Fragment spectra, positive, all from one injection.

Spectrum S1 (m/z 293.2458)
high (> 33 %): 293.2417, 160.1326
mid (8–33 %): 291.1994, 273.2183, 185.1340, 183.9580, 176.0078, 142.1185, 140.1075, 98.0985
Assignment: [M+H]+ of C14H32N2O4; best candidate, uncertain: Edetol, CC(O)CN(CCN(CC(C)O)CC(C)O)CC(C)O. Retention time: 137 s.

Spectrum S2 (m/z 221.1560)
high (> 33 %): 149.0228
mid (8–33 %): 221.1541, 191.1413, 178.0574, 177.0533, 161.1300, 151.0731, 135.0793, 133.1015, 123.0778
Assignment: Ion formula probably C14H21O2+. This scan alone may not settle the call. Some main peaks are unassigned, so the spectrum may be mixed. Retention time: 224 s.

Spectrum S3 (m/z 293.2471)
high (> 33 %): 293.2442 [C14H33N2O4+ precursor], 160.1320 [C8H18NO2+ loss of C6H15NO2]
mid (8–33 %): 273.2125, 257.2454, 249.9831, 240.9892, 215.1550, 142.1217 [C8H16NO+ loss of C6H17NO3], 140.1037, 96.0861
Assignment: [M+H]+ of C14H32N2O4; best candidate, uncertain: Edetol, CC(O)CN(CCN(CC(C)O)CC(C)O)CC(C)O. Retention time: 67 s.
Possible structures for C14H32N2O4 [M+H]+ (probability): Edetol, CC(O)CN(CCN(CC(C)O)CC(C)O)CC(C)O 56%; not listed 44%

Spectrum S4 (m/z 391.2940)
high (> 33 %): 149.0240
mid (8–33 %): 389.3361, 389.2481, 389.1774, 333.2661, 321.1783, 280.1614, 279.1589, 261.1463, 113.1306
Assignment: Ion formula probably C26H40NaO+. Another ion of the same compound would help confirm this. Some main peaks are unassigned, so the spectrum may be mixed. Retention time: 591 s.

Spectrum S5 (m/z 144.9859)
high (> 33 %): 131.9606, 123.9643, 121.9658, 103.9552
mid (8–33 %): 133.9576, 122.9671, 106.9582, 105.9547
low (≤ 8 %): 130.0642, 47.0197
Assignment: Reads as inorganic or metal-containing ion. Retention time: 749 s.

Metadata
Species: Cyanobacteria
Acquired on: maXis
Preparation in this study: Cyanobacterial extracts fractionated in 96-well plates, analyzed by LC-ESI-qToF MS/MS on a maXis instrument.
Run details: method: LC-ESI-qToF MS/MS, maXis
Data set: Cyanobacteria
Accession: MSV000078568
